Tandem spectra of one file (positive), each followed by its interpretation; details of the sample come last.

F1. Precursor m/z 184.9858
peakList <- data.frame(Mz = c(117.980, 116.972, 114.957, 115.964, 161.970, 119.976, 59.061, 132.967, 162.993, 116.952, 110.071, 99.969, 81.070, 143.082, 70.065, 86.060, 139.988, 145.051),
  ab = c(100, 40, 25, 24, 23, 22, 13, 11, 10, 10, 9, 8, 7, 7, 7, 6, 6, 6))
Likely inorganic or metal-containing ion. This scan alone may not settle the call. It comes off at 442 s.

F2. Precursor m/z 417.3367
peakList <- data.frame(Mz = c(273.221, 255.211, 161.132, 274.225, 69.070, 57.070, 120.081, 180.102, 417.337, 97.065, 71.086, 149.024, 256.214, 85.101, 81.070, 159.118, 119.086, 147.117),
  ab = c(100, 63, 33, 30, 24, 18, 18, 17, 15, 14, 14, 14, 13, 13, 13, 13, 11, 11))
By mass alone: 147.117 C11H15+, 120.081 C8H10N+, 119.086 C9H11+, 97.065 C6H9O+, 85.101 C6H13+, 81.070 C6H9+, 71.086 C5H11+, 69.070 C5H9+, 57.070 C4H9+. No formula scored well. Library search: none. It comes off at 436 s.

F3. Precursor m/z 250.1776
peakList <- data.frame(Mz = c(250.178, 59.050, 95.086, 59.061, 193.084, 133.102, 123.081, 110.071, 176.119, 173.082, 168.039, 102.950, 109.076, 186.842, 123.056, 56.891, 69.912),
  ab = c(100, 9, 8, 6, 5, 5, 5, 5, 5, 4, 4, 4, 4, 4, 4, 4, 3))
Ion formula C13H25NNaO2+; adduct and structure open. Another ion of the same compound would help confirm this. It comes off at 441 s.

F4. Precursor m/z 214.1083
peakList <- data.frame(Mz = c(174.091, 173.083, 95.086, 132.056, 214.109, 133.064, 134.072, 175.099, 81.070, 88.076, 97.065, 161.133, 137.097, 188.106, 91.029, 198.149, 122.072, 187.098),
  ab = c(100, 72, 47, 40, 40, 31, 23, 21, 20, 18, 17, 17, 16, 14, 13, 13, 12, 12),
  assignment = c("C9H10N4+•", "C9H9N4+ (C2H3N lost)", NA, "C7H6N3+ (C4H6N2 lost)", "C11H12N5+ precursor", "C7H7N3+•", "C7H8N3+ (C4H4N2 lost)", "C9H11N4+ (C2HN lost)", "C6H9+ (C5H3N5 lost)", NA, NA, NA, NA, "C10H12N4+•", "C5H3N2+ (C6H9N3 lost)", NA, "C6H8N3+ (C5H4N2 lost)", "C10H11N4+ (HCN lost)"))
Best ion formula, uncertain: C11H12N5+. It comes off at 450 s.

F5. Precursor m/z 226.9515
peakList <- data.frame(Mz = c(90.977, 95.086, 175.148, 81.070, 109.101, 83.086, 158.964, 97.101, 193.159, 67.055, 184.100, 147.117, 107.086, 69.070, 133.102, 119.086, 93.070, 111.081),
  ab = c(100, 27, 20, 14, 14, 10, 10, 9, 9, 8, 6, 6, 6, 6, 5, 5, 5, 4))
Likely salt cluster ion: C3HO4F3Na3+. It comes off at 449 s.

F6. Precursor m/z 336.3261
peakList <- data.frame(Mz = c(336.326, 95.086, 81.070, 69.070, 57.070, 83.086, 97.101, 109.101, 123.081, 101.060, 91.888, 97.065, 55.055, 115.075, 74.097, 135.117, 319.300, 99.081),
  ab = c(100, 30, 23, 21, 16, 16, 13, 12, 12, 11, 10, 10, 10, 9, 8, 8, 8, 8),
  assignment = c("C22H42NO+ precursor", "C7H11+", "C6H9+", "C5H9+", "C4H9+", "C6H11+", "C7H13+", "C8H13+", "C8H11O+", NA, NA, "C6H9O+", "C4H7+", NA, "C4H12N+", "C10H15+", "C22H39O+ (NH3 lost)", "C6H11O+"))
Best ion formula, uncertain: C22H42NO+. It comes off at 433 s.

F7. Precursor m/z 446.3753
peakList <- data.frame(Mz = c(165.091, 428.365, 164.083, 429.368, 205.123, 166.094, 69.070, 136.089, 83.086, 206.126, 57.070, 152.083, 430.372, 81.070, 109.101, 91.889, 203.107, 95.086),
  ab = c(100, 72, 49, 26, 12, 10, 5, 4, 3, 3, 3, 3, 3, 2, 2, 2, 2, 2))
Losses from the precursor: H2O to 428.365. Ranked ion formulas (unconfirmed): C27H48N3O2+ 0.56. If right, neutral C27H47N3O2, [M+H]+. If C27H48N3O2+: peaks explained: 428.365 C27H46N3O+, 205.123 C13H17O2+, 165.091 C10H13O2+, 69.070 C5H9+. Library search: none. It comes off at 438 s.

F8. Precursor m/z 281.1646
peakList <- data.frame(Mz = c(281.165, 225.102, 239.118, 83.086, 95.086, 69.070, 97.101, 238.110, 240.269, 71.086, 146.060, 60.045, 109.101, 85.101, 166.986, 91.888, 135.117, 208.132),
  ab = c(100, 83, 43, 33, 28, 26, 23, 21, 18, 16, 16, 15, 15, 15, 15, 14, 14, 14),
  assignment = c("C18H21N2O+ precursor", "C14H13N2O+ (C4H8 lost)", "C15H15N2O+ (C3H6 lost)", "C6H11+ (C12H10N2O lost)", "C7H11+ (C11H10N2O lost)", "C5H9+", "C7H13+ (C11H8N2O lost)", "C15H14N2O+•", NA, "C5H11+", "C9H8NO+ (C9H13N lost)", "C2H6NO+", "C8H13+ (C10H8N2O lost)", "C6H13+ (C12H8N2O lost)", NA, NA, "C10H15+ (C8H6N2O lost)", NA))
Best ion formula, uncertain: C18H21N2O+. This scan alone may not settle the call. It comes off at 440 s.

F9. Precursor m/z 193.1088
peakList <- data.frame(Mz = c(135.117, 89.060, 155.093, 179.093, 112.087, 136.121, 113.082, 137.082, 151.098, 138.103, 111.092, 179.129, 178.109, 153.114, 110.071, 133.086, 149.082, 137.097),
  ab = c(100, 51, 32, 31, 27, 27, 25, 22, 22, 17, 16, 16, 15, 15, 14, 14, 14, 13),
  assignment = c(NA, NA, "C6H11N4O+ (C3H2 lost)", "C8H11N4O+ (CH2 lost)", "C5H10N3+ (C4H3NO lost)", NA, "C4H9N4+ (C5H4O lost)", "C6H9N4+ (C3H4O lost)", "C7H11N4+ (C2H2O lost)", "C7H12N3+ (C2HNO lost)", "C6H11N2+ (C3H2N2O lost)", NA, NA, NA, "C5H8N3+ (C4H5NO lost)", NA, "C7H9N4+ (C2H4O lost)", NA))
Best ion formula, uncertain: C9H13N4O+. Another ion of the same compound would help confirm this. It comes off at 440 s.

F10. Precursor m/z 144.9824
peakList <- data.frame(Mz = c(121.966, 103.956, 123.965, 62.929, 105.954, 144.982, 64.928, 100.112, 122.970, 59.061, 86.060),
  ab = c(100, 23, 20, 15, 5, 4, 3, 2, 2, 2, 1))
Likely inorganic or metal-containing ion. It comes off at 441 s.

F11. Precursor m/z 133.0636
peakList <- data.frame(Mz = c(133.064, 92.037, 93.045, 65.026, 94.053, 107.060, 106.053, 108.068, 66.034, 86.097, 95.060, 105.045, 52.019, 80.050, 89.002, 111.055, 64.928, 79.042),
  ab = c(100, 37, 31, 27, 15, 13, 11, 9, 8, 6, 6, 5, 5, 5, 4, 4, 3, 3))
Losses from the precursor: HCN to 106.053. By mass alone: 105.045 C6H5N2+, 93.045 C5H5N2+, 86.097 C5H12N+, 66.034 C4H4N+. No formula scored well. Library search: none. It comes off at 446 s.

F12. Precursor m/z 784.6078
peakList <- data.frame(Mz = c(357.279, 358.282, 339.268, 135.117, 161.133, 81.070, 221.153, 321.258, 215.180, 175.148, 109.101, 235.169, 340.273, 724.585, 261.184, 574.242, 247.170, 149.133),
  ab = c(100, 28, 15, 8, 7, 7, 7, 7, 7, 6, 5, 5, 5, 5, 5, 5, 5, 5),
  assignment = c("C24H37O2+", NA, "C24H35O+", "C10H15+", "C12H17+", "C6H9+", "C14H21O2+", "C24H33+", "C16H23+", "C13H19+", "C8H13+", "C15H23O2+", NA, NA, NA, NA, "C16H23O2+", "C11H17+"))
Best ion formula, uncertain: C48H82NO7+. It comes off at 448 s.
Possible structures for C48H78O7 [M+NH4]+ (probability): CC(CCC(=O)O)C1CCC2C3C(O)CC4CC(OC(=O)CCC(C)C5CCC6C7CCC8CC(O)CCC8(C)C7CC(O)C56C)CCC4(C)C3CCC12C (15%); CC(CCC(=O)OC1CCC2(C)C(C1)CC(O)C1C2CCC2(C)C(C(C)CCC(=O)O)CCC12)C1CCC2C3C(O)CC4CC(O)CCC4(C)C3CCC12C (12%); CC(CCC(=O)OC(=O)CCC(C)C1CCC2C3C(O)CC4CC(O)CCC4(C)C3CCC12C)C1CCC2C3C(O)CC4CC(O)CCC4(C)C3CCC12C (3%); not listed (70%)

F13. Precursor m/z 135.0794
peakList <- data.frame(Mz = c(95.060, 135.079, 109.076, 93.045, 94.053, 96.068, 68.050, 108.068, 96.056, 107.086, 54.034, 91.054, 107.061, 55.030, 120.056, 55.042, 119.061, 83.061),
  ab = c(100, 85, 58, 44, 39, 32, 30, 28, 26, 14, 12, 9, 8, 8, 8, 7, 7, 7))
Losses from the precursor: HCN to 108.068, CO to 107.086. By mass alone: 120.056 C6H6N3+, 119.061 C7H7N2+, 107.086 C8H11+, 107.061 C6H7N2+, 96.056 C4H6N3+, 95.060 C5H7N2+, 93.045 C5H5N2+, 91.054 C7H7+, 68.050 C4H6N+. No formula scored well. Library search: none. It comes off at 436 s.

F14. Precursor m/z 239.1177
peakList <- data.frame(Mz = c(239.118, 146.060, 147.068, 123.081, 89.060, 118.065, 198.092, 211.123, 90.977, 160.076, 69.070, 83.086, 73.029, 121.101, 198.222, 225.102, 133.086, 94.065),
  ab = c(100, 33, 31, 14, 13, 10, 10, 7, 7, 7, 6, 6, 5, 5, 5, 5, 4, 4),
  assignment = c("C15H15N2O+ precursor", "C9H8NO+ (C6H7N lost)", "C9H9NO+•", "C8H11O+ (C7H4N2 lost)", NA, "C8H8N+ (C7H7NO lost)", "C13H12NO+ (C2H3N lost)", "C14H15N2+ (CO lost)", NA, "C10H10NO+ (C5H5N lost)", "C5H9+ (C10H6N2O lost)", NA, NA, NA, NA, "C14H13N2O+ (CH2 lost)", NA, "C6H8N+ (C9H7NO lost)"))
C15H15N2O+; most likely C15H14N2O as [M+H]+. No structure assigned. This scan alone may not settle the call. It comes off at 436 s.
Possible structures for C15H14N2O [M+H]+ (probability): 1-methyl-3-(pyridin-4-ylmethyl)-3H-indol-2-one, CN1C(=O)C(Cc2ccncc2)c2ccccc21 (9%); 1-methyl-3-(pyridin-3-ylmethyl)-3H-indol-2-one, CN1C(=O)C(Cc2cccnc2)c2ccccc21 (3%); not listed (88%)

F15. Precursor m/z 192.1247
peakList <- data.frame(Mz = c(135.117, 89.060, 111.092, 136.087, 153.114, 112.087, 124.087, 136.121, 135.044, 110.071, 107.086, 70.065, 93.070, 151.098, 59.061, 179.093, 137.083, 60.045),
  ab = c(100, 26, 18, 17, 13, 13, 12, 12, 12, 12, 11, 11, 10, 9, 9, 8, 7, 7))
Best ion formula, uncertain: C9H14N5+. This scan alone may not settle the call. Some main peaks are unassigned, so the spectrum may be mixed. It comes off at 441 s.
